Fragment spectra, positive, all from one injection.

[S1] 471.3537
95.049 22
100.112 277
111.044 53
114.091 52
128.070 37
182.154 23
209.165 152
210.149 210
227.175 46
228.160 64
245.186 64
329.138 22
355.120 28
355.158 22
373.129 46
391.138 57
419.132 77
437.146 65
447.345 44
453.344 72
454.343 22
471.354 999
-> Ion formula probably C24H47N4O5+. (p = 0.83). Elutes at 4.0 min.
Structure candidates for C24H46N4O5 [M+H]+, most likely first: NCCCCCCNC(=O)CCCCC(=O)NCCCCCCNC(=O)CCCCC(=O)O 0.38; NCCCCCC(=O)NCCCCCC(=O)NCCCCCC(=O)NCCCCCC(=O)O 0.06; other 0.56
Annotated peaks: 471.354 precursor; 453.344 C24H45N4O4+ (H2O lost); 245.186 C12H25N2O3+; 228.160 C12H22NO3+; 227.175 C12H23N2O2+; 210.149 C12H20NO2+; 209.165 C12H21N2O+; 182.154 C11H20NO+; 128.070 C6H10NO2+; 114.091 C6H12NO+; 111.044 C6H7O2+; 100.112 C6H14N+; 95.049 C6H7O+

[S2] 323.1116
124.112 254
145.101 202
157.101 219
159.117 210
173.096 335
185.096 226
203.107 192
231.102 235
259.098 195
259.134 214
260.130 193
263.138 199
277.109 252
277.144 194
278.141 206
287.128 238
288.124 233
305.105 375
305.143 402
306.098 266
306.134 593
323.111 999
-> Fragments with one fitting formula: 159.117 C12H15+, 157.101 C12H13+, 145.101 C11H13+. Elutes at 4.0 min.

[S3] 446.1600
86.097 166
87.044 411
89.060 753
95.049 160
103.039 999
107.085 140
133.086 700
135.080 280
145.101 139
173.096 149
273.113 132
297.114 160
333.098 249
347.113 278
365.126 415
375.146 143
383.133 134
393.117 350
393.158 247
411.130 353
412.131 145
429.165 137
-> Fragments with one fitting formula: 145.101 C11H13+, 107.085 C8H11+, 103.039 C4H7O3+, 89.060 C4H9O2+, 87.044 C4H7O2+, 86.097 C5H12N+. Possible markers: 89.060 (polyethylene glycol unit), 86.097 (leucine or isoleucine immonium). Tentative formulas, best first: C23H25FNO7+ (score 0.12, explains 91%). Elutes at 3.9 min.

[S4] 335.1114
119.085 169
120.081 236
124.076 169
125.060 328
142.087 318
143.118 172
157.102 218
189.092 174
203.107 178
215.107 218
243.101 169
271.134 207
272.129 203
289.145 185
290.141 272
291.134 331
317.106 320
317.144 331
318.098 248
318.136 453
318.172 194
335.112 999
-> Fragments with one fitting formula: 157.102 C12H13+, 120.081 C8H10N+, 119.085 C9H11+. Possible markers: 120.081 (phenylalanine immonium). Elutes at 3.9 min.

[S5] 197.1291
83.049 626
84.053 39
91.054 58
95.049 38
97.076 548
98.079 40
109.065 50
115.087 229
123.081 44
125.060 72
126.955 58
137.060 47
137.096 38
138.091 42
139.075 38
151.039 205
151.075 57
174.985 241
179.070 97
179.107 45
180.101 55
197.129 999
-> Ion formula probably C10H17N2O2+. (p = 0.58). Elutes at 3.6 min.
Annotated peaks: 197.129 precursor; 180.101 C10H14NO2+ (NH3 lost); 151.075 C9H11O2+ (CH6N2 lost); 139.075 C8H11O2+ (C2H6N2 lost); 138.091 C8H12NO+ (C2H5NO lost); 137.096 C9H13O+ (CH4N2O lost); 137.060 C8H9O2+ (C2H8N2 lost); 125.060 C7H9O2+ (C3H8N2 lost); 123.081 C8H11O+ (C2H6N2O lost); 115.087 C5H11N2O+ (C5H6O lost); 109.065 C7H9O+ (C3H8N2O lost); 97.076 C5H9N2+ (C5H8O2 lost); 95.049 C6H7O+ (C4H10N2O lost); 91.054 C7H7+ (C3H10N2O2 lost); 83.049 C5H7O+ (C5H10N2O lost)

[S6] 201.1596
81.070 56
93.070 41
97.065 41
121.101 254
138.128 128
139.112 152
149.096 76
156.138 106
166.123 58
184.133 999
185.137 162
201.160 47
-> [M+H]+ of C10H20N2O2; best candidate, uncertain: decanediamide, NC(=O)CCCCCCCCC(N)=O. Class: Fatty Acyls. (p = 0.62). Elutes at 3.8 min.
Structure candidates for C10H20N2O2 [M+H]+, most likely first: decanediamide, NC(=O)CCCCCCCCC(N)=O 0.62; 2-methylnonanediamide, CC(CCCCCCC(N)=O)C(N)=O 0.03; other 0.35
Annotated peaks: 201.160 precursor; 184.133 C10H18NO2+ (NH3 lost); 166.123 C10H16NO+ (H2O + NH3 lost); 156.138 C9H18NO+ (CH3NO lost); 139.112 C9H15O+ (CH6N2O lost); 138.128 C9H16N+ (CH5NO2 lost); 121.101 C9H13+ (CH8N2O2 lost); 97.065 C6H9O+ (C4H12N2O lost); 93.070 C7H9+ (C3H12N2O2 lost); 81.070 C6H9+ (C4H12N2O2 lost)

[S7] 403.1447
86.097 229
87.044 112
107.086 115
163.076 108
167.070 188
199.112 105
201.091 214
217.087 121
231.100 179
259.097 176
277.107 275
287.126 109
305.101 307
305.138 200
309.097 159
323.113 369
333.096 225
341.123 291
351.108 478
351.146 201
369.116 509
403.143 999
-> Fragments with one fitting formula: 107.086 C8H11+, 87.044 C4H7O2+, 86.097 C5H12N+. Possible markers: 86.097 (leucine or isoleucine immonium). Elutes at 3.5 min.

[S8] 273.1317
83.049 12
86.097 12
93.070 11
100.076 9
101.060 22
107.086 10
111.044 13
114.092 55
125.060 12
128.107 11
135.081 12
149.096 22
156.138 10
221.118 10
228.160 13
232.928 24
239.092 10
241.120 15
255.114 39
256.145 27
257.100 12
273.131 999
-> Losses from the precursor: C6H12O6 to 93.070. Fragments with one fitting formula: 107.086 C8H11+, 93.070 C7H9+, 86.097 C5H12N+. Possible markers: 86.097 (leucine or isoleucine immonium). Elutes at 3.5 min.

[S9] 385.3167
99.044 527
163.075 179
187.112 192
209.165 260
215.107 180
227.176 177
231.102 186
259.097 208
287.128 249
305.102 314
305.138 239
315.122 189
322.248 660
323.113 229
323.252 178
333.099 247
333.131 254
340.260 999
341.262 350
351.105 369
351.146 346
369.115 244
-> Losses from the precursor: C2H7N to 340.260. Elutes at 3.8 min.

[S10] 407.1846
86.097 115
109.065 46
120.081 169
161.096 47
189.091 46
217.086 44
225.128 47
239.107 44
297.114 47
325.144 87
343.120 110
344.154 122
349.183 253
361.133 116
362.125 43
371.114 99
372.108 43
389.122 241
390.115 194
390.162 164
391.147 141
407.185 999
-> Losses from the precursor: C2H7N to 362.125. Fragments with one fitting formula: 120.081 C8H10N+, 86.097 C5H12N+. Possible markers: 120.081 (phenylalanine immonium), 86.097 (leucine or isoleucine immonium). Elutes at 3.7 min.

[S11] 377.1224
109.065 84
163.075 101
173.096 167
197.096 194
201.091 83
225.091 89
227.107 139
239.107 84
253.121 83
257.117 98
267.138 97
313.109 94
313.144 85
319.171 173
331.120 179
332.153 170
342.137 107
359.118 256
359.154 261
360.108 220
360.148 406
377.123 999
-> Ion formula probably C19H21O8+. (p = 0.83). Elutes at 3.8 min.
Annotated peaks: 377.123 precursor; 331.120 C18H19O6+ (CH2O2 lost); 313.109 C18H17O5+ (CH2O2 + H2O lost); 257.117 C16H17O3+ (C3H4O5 lost); 253.121 C17H17O2+ (C2H4O6 lost); 239.107 C16H15O2+ (C3H6O6 lost); 227.107 C15H15O2+ (C4H6O6 lost); 225.091 C15H13O2+ (C4H8O6 lost); 201.091 C13H13O2+ (C6H8O6 lost); 197.096 C14H13O+ (C5H8O7 lost); 173.096 C12H13O+; 163.075 C10H11O2+; 109.065 C7H9O+

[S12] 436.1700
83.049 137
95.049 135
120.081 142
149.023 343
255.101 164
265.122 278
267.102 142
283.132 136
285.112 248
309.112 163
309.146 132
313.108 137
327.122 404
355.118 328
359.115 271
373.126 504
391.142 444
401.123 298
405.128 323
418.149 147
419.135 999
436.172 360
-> Losses from the precursor: CH5N to 405.128. Fragments with one fitting formula: 120.081 C8H10N+. Tentative formulas, best first: C20H26N3O8+ (score 0.13, explains 96%). Elutes at 3.7 min.

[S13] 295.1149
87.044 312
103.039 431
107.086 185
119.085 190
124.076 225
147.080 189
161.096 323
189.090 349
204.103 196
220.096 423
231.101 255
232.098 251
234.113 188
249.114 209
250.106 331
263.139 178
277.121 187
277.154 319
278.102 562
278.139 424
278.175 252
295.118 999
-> Fragments with one fitting formula: 119.085 C9H11+, 107.086 C8H11+, 103.039 C4H7O3+, 87.044 C4H7O2+. Elutes at 3.6 min.

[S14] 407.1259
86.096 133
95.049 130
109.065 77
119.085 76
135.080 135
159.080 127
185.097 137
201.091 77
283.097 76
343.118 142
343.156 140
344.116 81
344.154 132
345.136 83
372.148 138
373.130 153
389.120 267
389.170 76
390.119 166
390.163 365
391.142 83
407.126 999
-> Fragments with one fitting formula: 119.085 C9H11+, 86.096 C5H12N+. Possible markers: 86.096 (leucine or isoleucine immonium). Elutes at 4.1 min.

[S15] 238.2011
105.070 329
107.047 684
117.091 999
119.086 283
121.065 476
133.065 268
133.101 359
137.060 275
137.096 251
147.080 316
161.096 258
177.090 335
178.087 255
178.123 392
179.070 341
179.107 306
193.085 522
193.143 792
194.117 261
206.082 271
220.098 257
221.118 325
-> Ion formula probably C11H28NO4+. The call may need more than this one scan. Much of the strong signal is not assigned to this ion. Elutes at 3.5 min.

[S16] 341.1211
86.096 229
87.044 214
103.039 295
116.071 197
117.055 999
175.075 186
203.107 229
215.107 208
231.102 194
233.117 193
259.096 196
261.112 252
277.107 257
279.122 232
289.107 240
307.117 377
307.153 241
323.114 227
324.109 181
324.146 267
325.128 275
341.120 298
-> Losses from the precursor: CH2O2 + H2O to 277.107. Fragments with one fitting formula: 117.055 C5H9O3+, 116.071 C5H10NO2+, 103.039 C4H7O3+, 87.044 C4H7O2+, 86.096 C5H12N+. Possible markers: 86.096 (leucine or isoleucine immonium). Elutes at 3.9 min.

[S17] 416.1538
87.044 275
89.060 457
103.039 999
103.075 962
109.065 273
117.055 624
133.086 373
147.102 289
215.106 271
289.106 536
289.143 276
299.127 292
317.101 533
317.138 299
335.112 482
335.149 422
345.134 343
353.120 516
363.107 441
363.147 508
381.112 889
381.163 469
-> Ion formula probably C18H26NO10+. This scan alone may not settle the call. (p = 0.55). Elutes at 4.0 min.
Annotated peaks: 363.107 C18H19O8+ (2 H2O + NH3 lost); 335.112 C17H19O7+ (CH7NO3 lost); 317.101 C17H17O6+ (CH9NO4 lost); 289.143 C17H21O4+ (CH5NO6 lost); 289.106 C16H17O5+ (C2H9NO5 lost); 215.106 C14H15O2+; 147.102 C7H15O3+; 133.086 C6H13O3+; 117.055 C5H9O3+; 109.065 C7H9O+; 103.075 C5H11O2+; 103.039 C4H7O3+; 89.060 C4H9O2+; 87.044 C4H7O2+

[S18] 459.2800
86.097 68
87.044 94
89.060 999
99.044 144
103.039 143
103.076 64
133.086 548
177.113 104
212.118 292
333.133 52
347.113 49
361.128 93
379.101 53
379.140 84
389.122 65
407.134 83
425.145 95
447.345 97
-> Likely decaethylene glycol, OCCOCCOCCOCCOCCOCCOCCOCCOCCOCCO (C20H42O11, [M+H]+). Class: Organooxygen compounds. (p = 0.83). Elutes at 4.1 min.
Structure candidates for C20H42O11 [M+H]+, most likely first: decaethylene glycol, OCCOCCOCCOCCOCCOCCOCCOCCOCCOCCO 0.83; other 0.17
Annotated peaks: 212.118 C15H16O+•; 177.113 C8H17O4+ (piece *CCOCCOCCOCCO); 133.086 C6H13O3+ (piece *CCOCCOCCO); 103.076 C5H11O2+; 103.039 C4H7O3+; 99.044 C5H7O2+; 89.060 C4H9O2+ (piece *CCOCCO); 87.044 C4H7O2+

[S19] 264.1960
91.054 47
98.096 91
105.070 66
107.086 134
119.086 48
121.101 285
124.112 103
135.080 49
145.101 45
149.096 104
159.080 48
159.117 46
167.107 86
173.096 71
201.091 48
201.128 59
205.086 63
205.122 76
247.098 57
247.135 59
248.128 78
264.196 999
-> Likely formula C16H25NO2 ([M+H]+, ion C16H26NO2+). (p = 0.76). Elutes at 4.0 min.
Annotated peaks: 264.196 precursor; 205.122 C13H17O2+ (C3H9N lost); 201.128 C14H17O+ (C2H9NO lost); 167.107 C10H15O2+ (C6H11N lost); 159.117 C12H15+ (C4H11NO2 lost); 149.096 C10H13O+ (C6H13NO lost); 145.101 C11H13+ (C5H13NO2 lost); 135.080 C9H11O+ (C7H15NO lost); 124.112 C8H14N+ (C8H12O2 lost); 121.101 C9H13+ (C7H13NO2 lost); 119.086 C9H11+ (C7H15NO2 lost); 107.086 C8H11+ (C8H15NO2 lost); 105.070 C8H9+ (C8H17NO2 lost); 98.096 C6H12N+ (C10H14O2 lost); 91.054 C7H7+ (C9H19NO2 lost)

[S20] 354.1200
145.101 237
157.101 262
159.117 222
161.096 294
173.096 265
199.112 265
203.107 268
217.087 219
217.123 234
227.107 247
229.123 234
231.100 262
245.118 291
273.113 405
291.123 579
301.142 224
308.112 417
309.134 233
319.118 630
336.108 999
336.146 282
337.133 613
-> Fragments with one fitting formula: 159.117 C12H15+, 157.101 C12H13+, 145.101 C11H13+. Elutes at 4.0 min.

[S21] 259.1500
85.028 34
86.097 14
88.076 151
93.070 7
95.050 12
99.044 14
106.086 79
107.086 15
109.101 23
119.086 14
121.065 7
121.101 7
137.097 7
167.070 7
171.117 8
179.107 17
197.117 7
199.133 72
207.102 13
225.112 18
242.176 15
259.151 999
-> Fragments with one fitting formula: 119.086 C9H11+, 109.101 C8H13+, 107.086 C8H11+, 106.086 C4H12NO2+. Elutes at 4.0 min.

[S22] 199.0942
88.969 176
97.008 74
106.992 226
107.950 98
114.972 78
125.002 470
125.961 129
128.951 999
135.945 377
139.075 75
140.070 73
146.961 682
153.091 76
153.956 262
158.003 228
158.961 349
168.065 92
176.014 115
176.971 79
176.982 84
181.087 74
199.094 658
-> Ion formula probably C8H16NaO4+. The call may need more than this one scan. Much of the strong signal is not assigned to this ion. Elutes at 3.6 min.

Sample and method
Source given for the study: environmental samples
Mass spectrometer: Q Exactive
Preparation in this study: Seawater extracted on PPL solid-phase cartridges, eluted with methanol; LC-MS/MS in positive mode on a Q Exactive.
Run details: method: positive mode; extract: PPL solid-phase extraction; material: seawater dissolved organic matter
Study: Marine DOM Hawaii K-Bay Survey
